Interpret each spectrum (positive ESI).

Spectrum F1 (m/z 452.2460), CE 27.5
93.070[0.06] <C7H9+>|95.086[0.05] <C7H11+>|105.070[0.09] <C8H9+>|107.086[0.05] <C8H11+>|119.086[0.08] <C9H11+>|123.081[0.12] <C8H11O+>|131.086[0.05] <C10H11+>|133.101[0.07] <C10H13+>|145.101[0.11] <C11H13+>|157.101[0.07] <C12H13+>|159.117[0.10] <C12H15+>|161.132[0.06] <C12H17+>|171.117[0.07] <C13H15+>|185.133[0.07] <C14H17+>|203.143[0.10] <C14H19O+>|295.205[0.33] <C21H27O+>|313.216[1.00] <C21H29O2+>|331.227[0.07] <C21H31O3+>
Result: Ion formula probably C24H38NO5S+. Estimated probability 0.69.

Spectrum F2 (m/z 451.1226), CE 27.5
68.998[0.10] <C3HO2+>|85.029[0.06] <C4H5O2+>|121.028[1.00] <C7H5O2+>|153.018[0.09] <C7H5O4+>|163.039[0.26] <C9H7O3+>|165.018[0.11] <C8H5O4+>|177.018[0.10] <C9H5O4+>|183.029[0.07] <C8H7O5+>|191.034[0.07] <C10H7O4+>|195.029[0.16] <C9H7O5+>|205.049[0.08] <C11H9O4+>|219.028[0.18] <C11H7O5+>|261.040[0.07] <C13H9O6+>|283.060[0.09] <C16H11O5+>|295.059[0.07]|297.059[0.13]|313.069[0.14]|367.081[0.09] <C20H15O7+ (CH8O4 lost)>
Result: [M+H]+ of C21H22O11; best candidate, uncertain: 6C-glucosyl-2-hydroxynaringenin, O=C(CC(=O)c1c(O)cc(O)c(C2OC(CO)C(O)C(O)C2O)c1O)c1ccc(O)cc1. Estimated probability 0.55.
Chance of each structure for C21H22O11 [M+H]+: 6C-glucosyl-2-hydroxynaringenin, O=C(CC(=O)c1c(O)cc(O)c(C2OC(CO)C(O)C(O)C2O)c1O)c1ccc(O)cc1 (0.55); O=C1CC(O)(c2ccc(O)cc2)Oc2c1c(O)cc(O)c2C1OC(CO)C(O)C(O)C1O (0.05); other (0.40)

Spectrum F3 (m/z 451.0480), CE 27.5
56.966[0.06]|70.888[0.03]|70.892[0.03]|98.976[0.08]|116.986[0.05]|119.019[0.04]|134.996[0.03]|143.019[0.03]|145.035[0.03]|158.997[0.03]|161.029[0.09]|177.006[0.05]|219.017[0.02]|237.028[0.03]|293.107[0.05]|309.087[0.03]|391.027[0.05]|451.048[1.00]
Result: Neutral losses: C2H4O2 to 391.027. No confident formula. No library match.

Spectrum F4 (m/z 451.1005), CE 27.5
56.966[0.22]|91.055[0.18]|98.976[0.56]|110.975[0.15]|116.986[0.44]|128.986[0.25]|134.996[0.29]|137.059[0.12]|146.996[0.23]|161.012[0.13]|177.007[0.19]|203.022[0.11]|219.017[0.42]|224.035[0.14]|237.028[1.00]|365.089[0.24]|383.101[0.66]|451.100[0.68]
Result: Reads as calcium adduct ion (CaC15H25NO12+). Estimated probability 0.51.

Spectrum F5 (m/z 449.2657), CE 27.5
55.055[0.16] <C4H7+>|57.034[0.14] <C3H5O+>|57.071[0.07] <C4H9+>|67.055[0.32] <C5H7+>|69.071[0.17] <C5H9+>|79.055[0.08] <C6H7+>|81.070[0.41] <C6H9+>|83.086[0.11] <C6H11+>|93.070[0.08] <C7H9+>|95.086[0.31] <C7H11+>|97.102[0.07] <C7H13+>|107.086[0.07] <C8H11+>|109.101[0.12] <C8H13+>|113.000[0.92] <CH6O4P+>|169.026[0.25] <C4H10O5P+>|245.227[0.06] <C18H29+>|263.237[0.06] <C18H31O+>|337.273[1.00] <C21H37O3+>
Result: [M+H]+ of C22H41O7P; a weak lead is CCCCCC=CCC=CCCCCCCCC(=O)OCC(O)COP(=O)(O)OC or something close to it. Estimated probability 0.51.
Chance of each structure for C22H41O7P [M+H]+: CCCCCC=CCC=CCCCCCCCC(=O)OCC(O)COP(=O)(O)OC (0.51); CCCCCC=CCC=CCCCCCCCC(=O)OC(CO)COP(=O)(O)OC (in silico) (0.04); other (0.45)

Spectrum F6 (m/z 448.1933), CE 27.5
111.055[0.07] <C5H7N2O+>|120.044[0.14] <C7H6NO+>|126.066[0.10] <C5H8N3O+>|132.044[0.22] <C8H6NO+>|134.060[0.10] <C8H8NO+>|151.061[0.09]|202.097[0.14] <C11H12N3O+>|216.113[0.05] <C12H14N3O+>|230.092[0.11] <C12H12N3O2+>|232.107[0.04]|242.092[0.04]|257.103[0.05]|259.119[0.87]|284.112[0.04] <C13H18NO6+>|301.140[0.09] <C13H21N2O6+>|302.124[0.40] <C14H16N5O3+>|406.172[0.15] <C18H24N5O6+ (CH2N2 lost)>|448.193[1.00] <C19H26N7O6+ (precursor)>
Result: [M+H]+ of C19H25N7O6; best candidate, uncertain: NC1=NC2NCC(CNc3ccc(C(=O)NC(CCC(=O)O)C(=O)O)cc3)NC2C(=O)N1. Likely class: Carboxylic acids and derivatives. Estimated probability 0.57.
Chance of each structure for C19H25N7O6 [M+H]+: NC1=NC2NCC(CNc3ccc(C(=O)NC(CCC(=O)O)C(=O)O)cc3)NC2C(=O)N1 (0.57); other (0.43)

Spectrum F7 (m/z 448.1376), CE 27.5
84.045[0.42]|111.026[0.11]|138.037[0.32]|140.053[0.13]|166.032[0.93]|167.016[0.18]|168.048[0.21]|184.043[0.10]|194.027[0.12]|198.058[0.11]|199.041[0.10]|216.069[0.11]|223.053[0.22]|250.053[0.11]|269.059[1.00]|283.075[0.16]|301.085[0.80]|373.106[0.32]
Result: Neutral losses: C2H5NO2 to 373.106. By mass alone: 84.045 C4H6NO+. Often a marker: 84.045 (glutamate or glutamine fragment); isomers are possible. Tentative formulas, best first: C17H26N3O9S+ (83% of fragment height). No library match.

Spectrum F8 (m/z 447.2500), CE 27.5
67.055[0.64] <C5H7+>|69.071[0.17] <C5H9+>|79.055[0.46] <C6H7+>|81.070[0.64] <C6H9+>|91.055[0.33] <C7H7+>|93.070[0.52] <C7H9+>|95.086[0.44] <C7H11+>|105.070[0.19] <C8H9+>|107.086[0.31] <C8H11+>|109.101[0.23] <C8H13+>|113.000[0.82] <CH6O4P+>|119.085[0.17] <C9H11+>|121.101[0.24] <C9H13+>|131.086[0.22] <C10H11+>|169.026[0.36] <C4H10O5P+>|243.210[0.20] <C18H27+>|261.221[0.24] <C18H29O+>|335.257[1.00] <C21H35O3+>
Result: Ion formula probably C22H40O7P+. Estimated probability 0.54.
Chance of each structure for C22H39O7P [M+H]+: CCC=CCC=CCC=CCCCCCCCC(=O)OCC(O)COP(=O)(O)OC (in silico) (0.17); other (0.83)

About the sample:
Organism listed for the study: Bombax ceiba
Instrument: Q Exactive
Project: Reference metabolome of Bombax ceiba, several tissues, redundant spectra removed
